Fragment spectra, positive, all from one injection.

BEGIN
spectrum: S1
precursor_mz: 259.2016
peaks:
86.096:97 "C5H12N+",
87.100:8,
88.040:7,
102.056:9 "C4H8NO2+",
109.953:6,
116.075:7,
130.091:6,
139.052:10,
146.118:89 "C7H16NO2+",
151.121:10,
154.130:8,
182.151:9,
195.132:8,
200.064:7,
213.060:6,
229.077:6,
243.100:12,
259.200:100 "C13H27N2O3+ (precursor)"
END
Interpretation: Ion C13H27N2O3+, likely [M+H]+ of C13H26N2O3; structure open. Likely class: Carboxylic acids and derivatives. Estimated probability 0.86. It comes off at 2.6 min.
Chance of each structure for C13H26N2O3 [M+H]+: 19% Leu-leu-ome, COC(=O)C(CC(C)C)NC(=O)C(N)CC(C)C; 6% methyl 2-(3-isopentylureido)-3-methylpentanoate, CCC(C)C(NC(=O)NCCC(C)C)C(=O)OC; 75% something else

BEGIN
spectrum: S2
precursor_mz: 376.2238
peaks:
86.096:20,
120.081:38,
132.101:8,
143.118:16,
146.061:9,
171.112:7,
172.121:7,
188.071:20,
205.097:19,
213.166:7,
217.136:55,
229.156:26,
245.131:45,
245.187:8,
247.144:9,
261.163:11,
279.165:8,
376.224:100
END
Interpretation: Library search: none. No confident formula. Small ions: 143.118 C7H15N2O+, 86.096 C5H12N+. Often a marker: 86.096 (leucine or isoleucine immonium); isomers are possible. It comes off at 2.6 min.

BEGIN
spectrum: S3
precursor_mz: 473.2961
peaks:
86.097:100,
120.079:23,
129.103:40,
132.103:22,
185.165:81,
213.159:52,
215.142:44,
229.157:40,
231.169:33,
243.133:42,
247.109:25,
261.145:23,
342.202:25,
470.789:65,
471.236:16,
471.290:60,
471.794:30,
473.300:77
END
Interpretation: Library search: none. No confident formula. It comes off at 2.6 min.

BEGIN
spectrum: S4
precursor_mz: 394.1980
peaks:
84.079:8,
86.097:21 "C5H12N+",
120.081:23 "C8H10N+",
129.103:16 "C6H13N2O+",
141.102:11 "C7H13N2O+",
147.112:12 "C6H15N2O2+",
164.068:8,
166.057:7,
166.085:21,
184.096:11 "C9H14NO3+",
201.123:100 "C9H17N2O3+",
202.120:9,
204.069:9,
228.135:8 "C10H18N3O3+",
229.118:69 "C10H17N2O4+",
376.221:11,
392.198:11,
394.201:32
END
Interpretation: Ion C19H28N3O6+, likely [M+H]+ of C19H27N3O6; structure open. This scan alone may not settle the call. Estimated probability 0.83. It comes off at 2.6 min.
Chance of each structure for C19H27N3O6 [M+H]+: 12% Asp-Leu-Phe, CC(C)CC(NC(=O)C(N)CC(=O)O)C(=O)NC(Cc1ccccc1)C(=O)O; 11% Asp-Ile-Phe, CCC(C)C(NC(=O)C(N)CC(=O)O)C(=O)NC(Cc1ccccc1)C(=O)O; 7% Leu-Asp-Phe, CC(C)CC(N)C(=O)NC(CC(=O)O)C(=O)NC(Cc1ccccc1)C(=O)O; 7% Glu-Val-Phe, CC(C)C(NC(=O)C(N)CCC(=O)O)C(=O)NC(Cc1ccccc1)C(=O)O; 63% something else

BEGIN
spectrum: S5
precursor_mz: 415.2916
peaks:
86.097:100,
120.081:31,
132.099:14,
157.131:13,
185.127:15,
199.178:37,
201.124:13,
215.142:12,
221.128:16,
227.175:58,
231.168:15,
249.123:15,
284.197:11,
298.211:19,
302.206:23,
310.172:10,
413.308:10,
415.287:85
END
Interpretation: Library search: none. No confident formula. Small ions: 120.081 C8H10N+. Often a marker: 120.081 (phenylalanine immonium); isomers are possible. It comes off at 2.6 min.

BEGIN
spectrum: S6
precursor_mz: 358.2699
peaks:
86.097:70 "C5H12N+",
87.044:5 "C4H7O2+",
116.070:8 "C5H10NO2+",
120.084:6,
130.083:8,
132.100:14,
134.096:5 "C9H12N+",
199.179:57 "C11H23N2O+",
200.182:6,
217.147:4,
227.174:100,
228.176:11,
245.186:40 "C12H25N2O3+",
279.105:5,
337.671:5,
344.122:5,
356.160:5,
358.273:27 "C18H36N3O4+ (precursor)"
END
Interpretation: Ion formula C18H36N3O4+; adduct and structure open. This scan alone may not settle the call. Estimated probability 0.98. It comes off at 2.6 min.

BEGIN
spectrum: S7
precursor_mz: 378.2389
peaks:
86.097:22 "C5H12N+",
104.052:9,
120.081:100 "C8H10N+",
121.084:9,
143.117:8 "C7H15N2O+",
172.115:12,
205.095:7,
217.135:27,
219.149:47 "C13H19N2O+",
245.131:32,
245.188:7,
247.144:94 "C14H19N2O2+",
248.148:10,
261.158:7,
263.139:35 "C14H19N2O3+",
279.171:38 "C15H23N2O3+ loss of C5H9NO",
376.225:89,
378.238:49 "C20H32N3O4+ (precursor)"
END
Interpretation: Tentatively Val-Phe-Leu, CC(C)CC(NC(=O)C(Cc1ccccc1)NC(=O)C(N)C(C)C)C(=O)O or a related isomer (C20H31N3O4, [M+H]+). Likely class: Polypeptides. Estimated probability 0.51. It comes off at 2.6 min.

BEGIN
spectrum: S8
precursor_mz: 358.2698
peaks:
86.097:78 "C5H12N+",
132.103:8 "C6H14NO2+",
159.093:4,
185.180:2,
199.146:3,
199.180:39 "C11H23N2O+",
200.181:10,
227.175:100 "C12H23N2O2+",
228.132:3,
228.178:8,
232.105:3,
245.184:26,
246.191:4,
282.144:3,
310.113:5,
342.184:4,
356.191:4,
358.268:34 "C18H36N3O4+ (precursor)"
END
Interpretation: Ion C18H36N3O4+, likely [M+H]+ of C18H35N3O4; structure open. This scan alone may not settle the call. Estimated probability 0.93. It comes off at 2.6 min.
Chance of each structure for C18H35N3O4 [M+H]+: 12% Leu-leu-leu, CC(C)CC(N)C(=O)NC(CC(C)C)C(=O)NC(CC(C)C)C(=O)O; 4% Ile-Ile-Ile, CCC(C)C(N)C(=O)NC(C(=O)NC(C(=O)O)C(C)CC)C(C)CC; 3% Ile-Leu-Leu, CCC(C)C(N)C(=O)NC(CC(C)C)C(=O)NC(CC(C)C)C(=O)O; 3% Leu-Ile-Leu, CCC(C)C(NC(=O)C(N)CC(C)C)C(=O)NC(CC(C)C)C(=O)O; 78% something else

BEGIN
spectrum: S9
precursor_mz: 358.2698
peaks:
86.097:47 "C5H12N+",
87.101:3,
116.071:3,
130.049:2,
130.089:2,
132.102:7 "C6H14NO2+",
199.180:44 "C11H23N2O+",
200.186:5,
227.103:2,
227.175:100 "C12H23N2O2+",
228.179:13,
229.180:2,
245.185:20 "C12H25N2O3+",
316.128:3,
325.138:2,
329.120:3,
356.159:2,
358.269:41 "C18H36N3O4+ (precursor)"
END
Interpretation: Ion C18H36N3O4+, likely [M+H]+ of C18H35N3O4; structure open. Estimated probability 0.93. It comes off at 2.6 min.
Chance of each structure for C18H35N3O4 [M+H]+: 15% Leu-leu-leu, CC(C)CC(N)C(=O)NC(CC(C)C)C(=O)NC(CC(C)C)C(=O)O; 4% Ile-Ile-Ile, CCC(C)C(N)C(=O)NC(C(=O)NC(C(=O)O)C(C)CC)C(C)CC; 81% something else

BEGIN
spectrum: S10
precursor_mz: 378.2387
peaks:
86.097:53 "C5H12N+",
120.080:80 "C8H10N+",
121.084:10,
166.088:19,
172.117:9,
185.165:51 "C10H21N2O+",
213.160:100 "C11H21N2O2+",
214.163:10,
217.137:12,
219.150:22,
233.163:16,
245.129:22 "C14H17N2O2+",
247.144:37 "C14H19N2O2+",
261.154:17,
263.138:16 "C14H19N2O3+",
279.172:31 "C18H21N3+•",
376.226:45,
378.239:53 "C20H32N3O4+ (precursor)"
END
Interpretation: Tentatively Val-Leu-Phe, CC(C)CC(NC(=O)C(N)C(C)C)C(=O)NC(Cc1ccccc1)C(=O)O or a related isomer (C20H31N3O4, [M+H]+). Estimated probability 0.51. It comes off at 2.7 min.

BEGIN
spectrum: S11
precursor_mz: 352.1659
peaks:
84.044:6 "C4H6NO+",
86.097:13,
120.082:13,
130.066:14,
132.081:43 "C9H10N+",
132.105:11,
135.044:6 "C8H7O2+",
144.081:26 "C10H10N+",
146.059:12 "C9H8NO+",
159.091:100 "C10H11N2+",
160.095:8,
170.064:9,
185.130:13,
297.112:12,
335.140:55 "C20H19N2O3+ loss of NH3",
336.141:17,
350.243:13,
352.164:35 "C20H22N3O3+ (precursor)"
END
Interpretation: [M+H]+ of C20H21N3O3; probably H-phe-trp-oh, NC(Cc1ccccc1)C(=O)NC(Cc1c[nH]c2ccccc12)C(=O)O or a near isomer. Likely class: Carboxylic acids and derivatives. This scan alone may not settle the call. Estimated probability 0.88. It comes off at 2.7 min.
Chance of each structure for C20H21N3O3 [M+H]+: 88% H-phe-trp-oh, NC(Cc1ccccc1)C(=O)NC(Cc1c[nH]c2ccccc12)C(=O)O; 12% something else

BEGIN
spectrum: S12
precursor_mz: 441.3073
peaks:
86.097:35 "C5H12N+",
136.077:13,
183.150:12 "C10H19N2O+",
185.166:18,
187.143:7 "C9H19N2O2+",
199.180:11 "C11H23N2O+",
213.160:21 "C11H21N2O2+",
217.153:16,
227.177:23,
229.154:100 "C11H21N2O3+",
230.156:8,
277.152:8,
323.087:7,
326.245:30,
439.193:22,
439.254:8,
439.745:10,
441.307:44 "C22H41N4O5+ (precursor)"
END
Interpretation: Ion C22H41N4O5+, likely [M+H]+ of C22H40N4O5; structure open. This scan alone may not settle the call. Estimated probability 0.76. It comes off at 2.7 min.

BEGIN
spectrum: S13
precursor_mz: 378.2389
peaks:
86.096:47 "C5H12N+",
120.081:29 "C8H10N+",
166.087:16 "C9H12NO2+",
185.164:57,
186.166:6,
213.159:100 "C11H21N2O2+",
214.164:8,
229.160:4,
233.164:12 "C14H21N2O+",
244.105:4,
245.112:4,
261.158:7,
263.140:7 "C14H19N2O3+",
265.155:6 "C14H21N2O3+",
279.170:14 "C15H23N2O3+ loss of C5H9NO",
376.180:6,
376.229:8,
378.239:44 "C20H32N3O4+ (precursor)"
END
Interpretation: Tentatively Val-Leu-Phe, CC(C)CC(NC(=O)C(N)C(C)C)C(=O)NC(Cc1ccccc1)C(=O)O or a related isomer (C20H31N3O4, [M+H]+). Estimated probability 0.51. It comes off at 2.7 min.

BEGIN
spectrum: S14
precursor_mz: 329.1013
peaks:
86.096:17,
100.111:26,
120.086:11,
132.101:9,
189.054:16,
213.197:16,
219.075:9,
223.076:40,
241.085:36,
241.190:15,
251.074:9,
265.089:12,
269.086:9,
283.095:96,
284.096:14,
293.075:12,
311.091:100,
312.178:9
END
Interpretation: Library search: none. No confident formula. Losses from the precursor: H2O to 311.091, CH2O2 to 283.095. Small ions: 100.111 C6H14N+, 86.096 C5H12N+. Often a marker: 86.096 (leucine or isoleucine immonium); isomers are possible. It comes off at 2.7 min.

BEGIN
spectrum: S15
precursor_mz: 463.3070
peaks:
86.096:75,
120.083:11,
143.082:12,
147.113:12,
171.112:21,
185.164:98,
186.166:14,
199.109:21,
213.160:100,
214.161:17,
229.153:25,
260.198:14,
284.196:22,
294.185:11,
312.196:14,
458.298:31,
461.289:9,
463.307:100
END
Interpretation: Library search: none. No confident formula. Small ions: 147.113 C6H15N2O2+, 143.082 C6H11N2O2+, 86.096 C5H12N+. Often a marker: 86.096 (leucine or isoleucine immonium); isomers are possible. It comes off at 2.7 min.

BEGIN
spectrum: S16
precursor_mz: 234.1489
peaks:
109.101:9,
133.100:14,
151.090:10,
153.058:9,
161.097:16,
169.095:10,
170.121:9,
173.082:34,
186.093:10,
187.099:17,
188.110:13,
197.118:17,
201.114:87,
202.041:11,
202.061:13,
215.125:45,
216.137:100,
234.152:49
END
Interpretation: Ion formula C14H20NO2+; adduct and structure open. It comes off at 2.7 min.

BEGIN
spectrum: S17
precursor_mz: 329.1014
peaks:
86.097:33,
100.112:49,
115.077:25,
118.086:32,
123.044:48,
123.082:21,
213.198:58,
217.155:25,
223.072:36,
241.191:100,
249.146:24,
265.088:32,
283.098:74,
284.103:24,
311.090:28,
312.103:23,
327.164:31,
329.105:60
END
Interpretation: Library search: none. No confident formula. Losses from the precursor: H2O to 311.090, SO3 to 249.146. Small ions: 118.086 C5H12NO2+, 100.112 C6H14N+. It comes off at 2.7 min.

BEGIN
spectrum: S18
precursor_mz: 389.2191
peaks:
86.097:54 "C5H12N+",
120.081:33 "C8H10N+",
130.065:37 "C9H8N+",
132.079:27,
132.103:17 "C6H14NO2+",
147.112:17 "C6H15N2O2+",
158.095:29,
159.091:83 "C10H11N2+",
170.061:61 "C11H8NO+",
203.150:15 "C8H19N4O2+",
229.160:21,
230.130:32 "C15H18O2+•",
241.096:24 "C14H13N2O2+",
258.122:67,
303.170:21 "C17H23N2O3+ loss of C3H6N2O",
372.191:32 "C20H26N3O4+ loss of NH3",
387.147:23,
389.217:100 "C20H29N4O4+ (precursor)"
END
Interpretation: Best ion formula, uncertain: C20H29N4O4+. This scan alone may not settle the call. Estimated probability 0.72. It comes off at 2.8 min.
Chance of each structure for C20H28N4O4 [M+H]+: 13% CC(C)CC(NC(=O)C(C)NC(=O)C(N)Cc1c[nH]c2ccccc12)C(=O)O; 7% CCC(C)C(NC(=O)C(C)NC(=O)C(N)Cc1c[nH]c2ccccc12)C(=O)O; 4% CC(C)CC(NC(=O)C(Cc1c[nH]c2ccccc12)NC(=O)C(C)N)C(=O)O; 4% CC(C)CC(NC(=O)C(N)Cc1c[nH]c2ccccc12)C(=O)NC(C)C(=O)O; 72% something else

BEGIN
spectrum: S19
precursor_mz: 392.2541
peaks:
86.097:61 "C5H12N+",
87.098:4,
120.082:9 "C8H10N+",
130.066:5 "C9H8N+",
159.091:12 "C10H11N2+",
166.083:5 "C4H12N3O4+",
170.062:5,
188.070:3,
199.180:100 "C11H23N2O+",
200.183:17,
227.175:97 "C12H23N2O2+",
228.180:9,
245.093:9,
279.169:20,
359.184:3,
374.171:3,
390.211:8,
392.254:17 "C21H34N3O4+ (precursor)"
END
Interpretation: Tentatively Leu-Ile-Phe, CCC(C)C(NC(=O)C(N)CC(C)C)C(=O)NC(Cc1ccccc1)C(=O)O or a related isomer (C21H33N3O4, [M+H]+). Likely class: Polypeptides. This scan alone may not settle the call. Estimated probability 0.52. It comes off at 2.8 min.
Chance of each structure for C21H33N3O4 [M+H]+: 13% Leu-Leu-Phe, CC(C)CC(N)C(=O)NC(CC(C)C)C(=O)NC(Cc1ccccc1)C(=O)O; 5% Ile-Leu-Phe, CCC(C)C(N)C(=O)NC(CC(C)C)C(=O)NC(Cc1ccccc1)C(=O)O; 3% Ile-Ile-Phe, CCC(C)C(N)C(=O)NC(C(=O)NC(Cc1ccccc1)C(=O)O)C(C)CC; 3% Leu-Ile-Phe, CCC(C)C(NC(=O)C(N)CC(C)C)C(=O)NC(Cc1ccccc1)C(=O)O; 76% something else

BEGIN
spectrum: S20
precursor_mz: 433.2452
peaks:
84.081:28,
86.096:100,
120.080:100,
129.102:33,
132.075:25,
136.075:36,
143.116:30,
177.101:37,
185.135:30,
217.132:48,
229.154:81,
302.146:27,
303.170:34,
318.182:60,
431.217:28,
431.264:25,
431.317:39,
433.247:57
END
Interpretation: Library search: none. No confident formula. Small ions: 136.075 C8H10NO+, 129.102 C6H13N2O+, 86.096 C5H12N+, 84.081 C5H10N+. Often a marker: 136.075 (tyrosine immonium), 86.096 (leucine or isoleucine immonium), 84.081 (lysine or pipecolate immonium); isomers are possible. It comes off at 2.8 min.

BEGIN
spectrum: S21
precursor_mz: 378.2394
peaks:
86.097:18 "C5H12N+",
110.071:11 "C5H8N3+",
115.056:8,
120.081:100 "C8H10N+",
136.081:9,
147.112:8 "C6H15N2O2+",
169.120:11,
200.138:8,
211.141:14,
219.150:68 "C13H19N2O+",
220.156:18,
247.144:81 "C14H19N2O2+",
303.169:8 "C17H23N2O3+ loss of C3H9NO",
363.125:7,
369.184:7,
376.176:10,
376.215:17,
378.235:44 "C20H32N3O4+ (precursor)"
END
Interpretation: Ion C20H32N3O4+, likely [M+H]+ of C20H31N3O4; structure open. This scan alone may not settle the call. Estimated probability 0.78. It comes off at 2.8 min.

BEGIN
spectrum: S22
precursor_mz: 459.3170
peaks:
86.097:87 "C5H12N+",
120.082:13,
130.084:12,
132.103:13,
159.093:19,
187.143:45 "C9H19N2O2+",
199.181:72 "C11H23N2O+",
215.108:13,
215.139:28 "C10H19N2O3+",
227.174:37,
229.158:16 "C16H21O+",
233.150:85 "C10H21N2O4+",
300.169:13 "C14H24N2O5+•",
328.222:22 "C16H30N3O4+",
402.245:14,
441.302:16,
457.247:13,
459.318:100 "C22H43N4O6+ (precursor)"
END
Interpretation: Best ion formula, uncertain: C22H43N4O6+. Estimated probability 0.83. It comes off at 2.8 min.

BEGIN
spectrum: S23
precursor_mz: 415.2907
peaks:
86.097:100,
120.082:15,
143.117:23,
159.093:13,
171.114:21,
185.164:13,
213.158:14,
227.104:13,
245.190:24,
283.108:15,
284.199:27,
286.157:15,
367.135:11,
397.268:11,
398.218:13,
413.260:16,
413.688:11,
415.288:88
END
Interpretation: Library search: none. No confident formula. Small ions: 86.097 C5H12N+. Often a marker: 86.097 (leucine or isoleucine immonium); isomers are possible. It comes off at 2.8 min.

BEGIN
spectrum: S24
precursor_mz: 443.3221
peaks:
86.097:100 "C5H12N+",
120.079:26,
136.075:30 "C8H10NO+",
137.079:18,
185.164:69 "C10H21N2O+",
201.122:24 "C9H17N2O3+",
213.159:81 "C11H21N2O2+",
227.177:17,
231.171:99 "C11H23N2O3+",
245.187:46,
251.178:17,
273.128:17,
311.139:29,
312.228:24 "C16H30N3O3+",
326.246:59,
345.184:22,
441.232:18,
443.325:76 "C22H43N4O5+ (precursor)"
END
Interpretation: Best ion formula, uncertain: C22H43N4O5+. Estimated probability 0.57. It comes off at 2.8 min.

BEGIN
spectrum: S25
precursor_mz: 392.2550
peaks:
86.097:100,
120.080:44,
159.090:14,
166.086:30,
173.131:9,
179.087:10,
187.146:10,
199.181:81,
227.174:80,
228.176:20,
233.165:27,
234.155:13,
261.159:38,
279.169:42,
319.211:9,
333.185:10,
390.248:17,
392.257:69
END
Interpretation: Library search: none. No confident formula. Small ions: 120.080 C8H10N+. Often a marker: 120.080 (phenylalanine immonium); isomers are possible. It comes off at 2.9 min.

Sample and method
Organism or sample type: Mus musculus
Acquired on: Bruker impact HD (Q-TOF)
Preparation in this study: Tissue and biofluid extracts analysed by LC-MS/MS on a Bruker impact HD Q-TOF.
Sample: time: embryonic day 17.5; treatment: saline (vehicle control)
Title: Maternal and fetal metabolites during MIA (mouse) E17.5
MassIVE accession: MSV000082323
